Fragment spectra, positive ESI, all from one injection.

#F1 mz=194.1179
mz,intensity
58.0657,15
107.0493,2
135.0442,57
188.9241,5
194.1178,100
Tentatively (4-carboxyphenyl)methyl-trimethylazanium, C[N+](C)(C)Cc1ccc(C(=O)O)cc1 (C11H16NO2, [M]+). Confidence 0.58. tR 0.0 min.
Chance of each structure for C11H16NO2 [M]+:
(4-carboxyphenyl)methyl-trimethylazanium, C[N+](C)(C)Cc1ccc(C(=O)O)cc1 58%
(3-carboxyphenyl)methyl-trimethylazanium, C[N+](C)(C)Cc1cccc(C(=O)O)c1 6%
something else 36%
Assigned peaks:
194.1178: C11H16NO2+ (precursor)
135.0442: C8H7O2+ (C3H9N lost)
58.0657: C3H8N+ (C8H8O2 lost)

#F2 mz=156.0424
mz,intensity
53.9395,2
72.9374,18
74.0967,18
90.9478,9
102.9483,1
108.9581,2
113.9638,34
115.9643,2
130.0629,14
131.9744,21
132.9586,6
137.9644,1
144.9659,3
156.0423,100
Reads as inorganic or metal-containing ion. This scan alone may not settle the call. Confidence 0.78. tR 0.0 min.

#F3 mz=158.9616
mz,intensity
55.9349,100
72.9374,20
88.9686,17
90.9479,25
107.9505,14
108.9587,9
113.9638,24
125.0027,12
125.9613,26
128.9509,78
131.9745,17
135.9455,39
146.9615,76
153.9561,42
Reads as inorganic or metal-containing ion. Confidence 0.80. tR 0.0 min.

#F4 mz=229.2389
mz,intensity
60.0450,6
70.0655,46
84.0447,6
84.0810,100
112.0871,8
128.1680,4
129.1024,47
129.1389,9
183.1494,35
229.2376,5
Composition C12H29N4+; not identified further. Likely class: Organonitrogen compounds. This scan alone may not settle the call. Confidence 0.98. tR 0.2 min.
Chance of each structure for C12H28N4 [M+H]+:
CC=NCCCNCCCCNCCCN 43%
something else 57%
Assigned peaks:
229.2376: C12H29N4+ (precursor)
129.1389: C7H17N2+ (C5H12N2 lost)
112.0871: C5H10N3+ (C7H19N lost)
84.0810: C5H10N+ (C7H19N3 lost)
70.0655: C4H8N+ (C8H21N3 lost)

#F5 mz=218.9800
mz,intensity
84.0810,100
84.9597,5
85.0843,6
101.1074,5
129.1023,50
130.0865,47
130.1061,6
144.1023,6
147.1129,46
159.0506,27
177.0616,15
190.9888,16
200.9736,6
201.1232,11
Reads as inorganic or metal-containing ion. This scan alone may not settle the call. Confidence 0.78. tR 0.2 min.

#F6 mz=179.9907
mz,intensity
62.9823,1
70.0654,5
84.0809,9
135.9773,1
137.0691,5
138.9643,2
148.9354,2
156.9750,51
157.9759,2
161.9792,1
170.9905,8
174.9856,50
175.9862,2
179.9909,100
Reads as inorganic or metal-containing ion. Confidence 0.80. tR 0.2 min.

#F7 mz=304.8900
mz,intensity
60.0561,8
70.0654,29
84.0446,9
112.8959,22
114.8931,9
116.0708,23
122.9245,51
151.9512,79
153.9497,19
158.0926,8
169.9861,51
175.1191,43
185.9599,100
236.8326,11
Reads as inorganic or metal-containing ion. This scan alone may not settle the call. Confidence 0.78. tR 0.2 min.

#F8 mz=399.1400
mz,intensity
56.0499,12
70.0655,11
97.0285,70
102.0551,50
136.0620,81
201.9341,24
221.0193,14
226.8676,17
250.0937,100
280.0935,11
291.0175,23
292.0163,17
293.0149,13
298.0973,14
Low-mass fragments fit 136.0620 C5H6N5+, 102.0551 C4H8NO2+, 97.0285 C5H5O2+, 70.0655 C4H8N+, 56.0499 C3H6N+. Possible markers: 136.0620 (protonated adenine). No confident formula. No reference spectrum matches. tR 0.2 min.

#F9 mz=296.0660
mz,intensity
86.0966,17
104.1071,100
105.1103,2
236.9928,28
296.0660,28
[M+K]+ of C8H20NO6P, probably Glycero-3-phosphocholine, C[N+](C)(C)CCOP(=O)([O-])OCC(O)CO. Likely class: Glycerophospholipids. Confidence 0.87. tR 0.2 min.
Chance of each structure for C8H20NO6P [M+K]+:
Glycero-3-phosphocholine, C[N+](C)(C)CCOP(=O)([O-])OCC(O)CO 87%
something else 13%
Assigned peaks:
296.0660: C8H20KNO6P+ (precursor)
236.9928: C5H11KO6P+ from *CCOP(=O)([O-])OCC(O)CO
104.1071: C5H14NO+ choline
86.0966: C5H12N+

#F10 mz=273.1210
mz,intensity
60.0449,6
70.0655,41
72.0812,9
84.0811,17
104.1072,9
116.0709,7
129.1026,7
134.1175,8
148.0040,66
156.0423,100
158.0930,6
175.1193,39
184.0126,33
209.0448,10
Low-mass fragments fit 134.1175 C6H16NO2+, 129.1026 C6H13N2O+, 116.0709 C5H10NO2+, 104.1072 C5H14NO+, 84.0811 C5H10N+, 72.0812 C4H10N+, 70.0655 C4H8N+, 60.0449 C2H6NO+. Possible markers: 84.0811 (lysine or pipecolate immonium), 70.0655 (proline immonium). No confident formula. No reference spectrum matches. tR 0.3 min.

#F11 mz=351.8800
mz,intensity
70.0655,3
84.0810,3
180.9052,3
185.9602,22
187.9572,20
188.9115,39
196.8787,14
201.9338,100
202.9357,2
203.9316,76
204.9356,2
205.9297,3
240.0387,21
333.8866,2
Reads as inorganic or metal-containing ion. Confidence 0.80. tR 0.3 min.

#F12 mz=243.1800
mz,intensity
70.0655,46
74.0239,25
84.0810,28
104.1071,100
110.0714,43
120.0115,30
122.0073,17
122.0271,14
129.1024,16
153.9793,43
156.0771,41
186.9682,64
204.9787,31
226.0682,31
Low-mass fragments fit 156.0771 C6H10N3O2+, 129.1024 C6H13N2O+, 110.0714 C5H8N3+, 104.1071 C5H14NO+, 84.0810 C5H10N+, 74.0239 C2H4NO2+, 70.0655 C4H8N+. Possible markers: 110.0714 (histidine immonium), 104.1071 (choline), 84.0810 (lysine or pipecolate immonium). No confident formula. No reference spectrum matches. tR 0.3 min.

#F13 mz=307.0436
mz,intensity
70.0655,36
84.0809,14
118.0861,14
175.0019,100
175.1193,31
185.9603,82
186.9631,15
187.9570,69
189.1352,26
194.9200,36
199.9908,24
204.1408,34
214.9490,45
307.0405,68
Losses from the precursor: C5H8O4 to 175.0019. Low-mass fragments fit 84.0809 C5H10N+, 70.0655 C4H8N+. Possible markers: 70.0655 (proline immonium). No confident formula. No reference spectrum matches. tR 0.3 min.

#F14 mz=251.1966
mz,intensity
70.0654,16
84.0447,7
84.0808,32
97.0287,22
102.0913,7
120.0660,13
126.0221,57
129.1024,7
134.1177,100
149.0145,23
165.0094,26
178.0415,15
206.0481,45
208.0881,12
Composition C11H27N2O4+; not identified further. Likely class: Carboxylic acids and derivatives. This scan alone may not settle the call. Confidence 0.94. tR 0.3 min.
Chance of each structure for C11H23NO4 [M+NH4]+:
tert-butyl N,N-bis(2-methoxyethyl)carbamate, COCCN(CCOC)C(=O)OC(C)(C)C 25%
something else 75%
Assigned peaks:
134.1177: C6H16NO2+ (C5H11NO2 lost)
129.1024: C6H13N2O+ (C5H14O3 lost)
120.0660: C4H10NO3+ (C7H17NO lost)
102.0913: C5H12NO+ (C6H15NO3 lost)
97.0287: C5H5O2+ (C6H22N2O2 lost)
84.0808: C5H10N+ (C6H17NO4 lost)
84.0447: C4H6NO+ (C7H21NO3 lost)
70.0654: C4H8N+ (C7H19NO4 lost)

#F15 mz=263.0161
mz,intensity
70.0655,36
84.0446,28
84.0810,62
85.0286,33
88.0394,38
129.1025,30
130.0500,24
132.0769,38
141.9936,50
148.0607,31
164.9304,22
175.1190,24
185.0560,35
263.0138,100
Low-mass fragments fit 130.0500 C5H8NO3+, 88.0394 C3H6NO2+, 85.0286 C4H5O2+, 84.0446 C4H6NO+. Possible markers: 84.0446 (glutamate or glutamine fragment). No confident formula. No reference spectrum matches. tR 0.3 min.

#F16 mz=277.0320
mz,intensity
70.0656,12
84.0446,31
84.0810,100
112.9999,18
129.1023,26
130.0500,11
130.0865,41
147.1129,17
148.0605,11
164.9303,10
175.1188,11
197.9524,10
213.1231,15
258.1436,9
Low-mass fragments fit 130.0500 C5H8NO3+, 84.0446 C4H6NO+, 70.0656 C4H8N+. Possible markers: 84.0446 (glutamate or glutamine fragment). No confident formula. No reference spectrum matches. tR 0.3 min.

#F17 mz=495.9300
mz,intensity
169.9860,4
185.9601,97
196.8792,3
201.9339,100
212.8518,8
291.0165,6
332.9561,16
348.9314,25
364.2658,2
Reads as inorganic or metal-containing ion. Confidence 0.80. tR 0.3 min.

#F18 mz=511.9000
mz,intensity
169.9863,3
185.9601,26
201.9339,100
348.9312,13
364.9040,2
Reads as inorganic or metal-containing ion. Confidence 0.80. tR 0.3 min.

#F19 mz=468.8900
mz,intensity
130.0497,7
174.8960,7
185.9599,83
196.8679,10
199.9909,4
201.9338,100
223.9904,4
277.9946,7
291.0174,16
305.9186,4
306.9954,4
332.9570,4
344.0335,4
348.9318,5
Reads as inorganic or metal-containing ion. Confidence 0.80. tR 0.3 min.

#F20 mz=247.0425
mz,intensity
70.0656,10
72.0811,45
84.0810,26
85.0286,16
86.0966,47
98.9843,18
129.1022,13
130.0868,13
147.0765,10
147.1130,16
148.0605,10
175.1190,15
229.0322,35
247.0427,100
Losses from the precursor: H2O to 229.0322. Low-mass fragments fit 85.0286 C4H5O2+. Tentative formulas, best first: C5H15N2O5S2+ (score 0.13, explains 60%). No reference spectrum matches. tR 0.3 min.

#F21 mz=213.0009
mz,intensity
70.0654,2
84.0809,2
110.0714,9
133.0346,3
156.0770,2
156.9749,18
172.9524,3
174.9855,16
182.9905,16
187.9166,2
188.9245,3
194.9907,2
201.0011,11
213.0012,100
Losses from the precursor: H2O to 194.9907, CH2O to 182.9905, HPO3 to 133.0346. No confident formula. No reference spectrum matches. tR 0.3 min.

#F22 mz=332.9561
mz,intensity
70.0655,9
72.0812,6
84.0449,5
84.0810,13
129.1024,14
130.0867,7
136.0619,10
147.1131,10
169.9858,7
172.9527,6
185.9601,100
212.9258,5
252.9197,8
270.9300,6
Reads as inorganic or metal-containing ion. This scan alone may not settle the call. Confidence 0.78. tR 0.3 min.

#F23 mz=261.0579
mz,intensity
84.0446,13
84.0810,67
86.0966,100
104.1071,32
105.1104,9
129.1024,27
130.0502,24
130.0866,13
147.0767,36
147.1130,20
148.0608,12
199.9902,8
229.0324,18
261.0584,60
Losses from the precursor: CH4O to 229.0324. Low-mass fragments fit 130.0502 C5H8NO3+, 84.0446 C4H6NO+. No confident formula. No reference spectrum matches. tR 0.3 min.

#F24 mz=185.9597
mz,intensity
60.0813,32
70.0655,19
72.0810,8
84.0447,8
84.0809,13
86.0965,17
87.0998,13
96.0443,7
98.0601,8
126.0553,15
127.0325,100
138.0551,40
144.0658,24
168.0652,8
No confident formula. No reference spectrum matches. tR 0.3 min.

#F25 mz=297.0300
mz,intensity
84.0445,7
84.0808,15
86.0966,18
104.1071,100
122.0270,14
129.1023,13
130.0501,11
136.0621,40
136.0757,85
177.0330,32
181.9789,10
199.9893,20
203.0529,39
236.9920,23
Low-mass fragments fit 86.0966 C5H12N+, 84.0808 C5H10N+, 84.0445 C4H6NO+. Possible markers: 86.0966 (leucine or isoleucine immonium). No confident formula. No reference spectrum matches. tR 0.3 min.

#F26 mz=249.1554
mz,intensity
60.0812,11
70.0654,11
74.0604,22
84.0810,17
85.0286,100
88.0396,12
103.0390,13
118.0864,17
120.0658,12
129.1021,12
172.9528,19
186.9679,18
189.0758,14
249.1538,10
Low-mass fragments fit 120.0658 C4H10NO3+, 118.0864 C5H12NO2+, 88.0396 C3H6NO2+, 84.0810 C5H10N+, 74.0604 C3H8NO+, 70.0654 C4H8N+, 60.0812 C3H10N+. Possible markers: 84.0810 (lysine or pipecolate immonium). Tentative formulas, best first: C9H21N4O4+ (score 0.35, explains 73%). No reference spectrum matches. tR 0.3 min.

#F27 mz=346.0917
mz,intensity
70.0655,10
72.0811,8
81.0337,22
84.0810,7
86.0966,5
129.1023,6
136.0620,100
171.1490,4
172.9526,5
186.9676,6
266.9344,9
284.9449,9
Tentatively COP(=O)(O)OCC1OC(n2cnc3c(N)ncnc32)CC1O or a related isomer (C11H16N5O6P, [M+H]+). Likely class: Purine nucleotides. Confidence 0.51. tR 0.4 min.
Chance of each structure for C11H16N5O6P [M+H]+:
COP(=O)(O)OCC1OC(n2cnc3c(N)ncnc32)CC1O 13%
COC1CC(n2cnc3c(N)ncnc32)OC1COP(=O)(O)O 13%
something else 74%
Assigned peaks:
136.0620: C5H6N5+
129.1023: C6H13N2O+
86.0966: C5H12N+
84.0810: C5H10N+
81.0337: C5H5O+
72.0811: C4H10N+
70.0655: C4H8N+

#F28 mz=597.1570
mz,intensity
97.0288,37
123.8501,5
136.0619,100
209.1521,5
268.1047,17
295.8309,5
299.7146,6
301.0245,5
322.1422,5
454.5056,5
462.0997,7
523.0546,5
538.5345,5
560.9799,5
Best ion formula, uncertain: C20H26N10O10P+. Confidence 0.73. tR 0.4 min.
Chance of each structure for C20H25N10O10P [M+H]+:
Nc1ncnc2c1ncn2C1OC(COP(=O)(O)OC2C(CO)OC(n3cnc4c(N)ncnc43)C2O)C(O)C1O 12%
Nc1ncnc2c1ncn2C1OC(COP(=O)(O)OC2C(O)C(CO)OC2n2cnc3c(N)ncnc32)C(O)C1O 11%
something else 77%
Assigned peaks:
136.0619: C5H6N5+
97.0288: C5H5O2+

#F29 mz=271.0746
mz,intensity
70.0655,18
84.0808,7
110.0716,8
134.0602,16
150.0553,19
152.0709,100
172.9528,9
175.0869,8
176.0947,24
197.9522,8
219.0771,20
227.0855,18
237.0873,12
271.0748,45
Tentatively Cc1ncc(CO)c(C2NC(C(=O)O)CS2)c1O (C11H14N2O4S, [M+H]+). Confidence 0.53. tR 0.4 min.
Chance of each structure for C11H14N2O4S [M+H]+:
Cc1ncc(CO)c(C2NC(C(=O)O)CS2)c1O 53%
Cc1ncc(CO)c(C=NC(CS)C(=O)O)c1O (in silico) 7%
something else 40%
Assigned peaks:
271.0748: C11H15N2O4S+ (precursor)
237.0873: C11H13N2O4+ (H2S lost)
227.0855: C10H15N2O2S+ (CO2 lost)
219.0771: C11H11N2O3+ (H4OS lost)
176.0947: C10H12N2O+•
175.0869: C10H11N2O+ (CH4O3S lost)
152.0709: C8H10NO2+ (C3H5NO2S lost)
150.0553: C8H8NO2+ (C3H7NO2S lost)
134.0602: C8H8NO+ (C3H7NO3S lost)
84.0808: C5H10N+ (C6H5NO4S lost)
70.0655: C4H8N+

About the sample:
Species: Mus musculus
Acquired on: Q Exactive
Method: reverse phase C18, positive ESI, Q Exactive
Extract: methanol-water (1:1)
Project: ABX 3D Mouse Plates 1-16
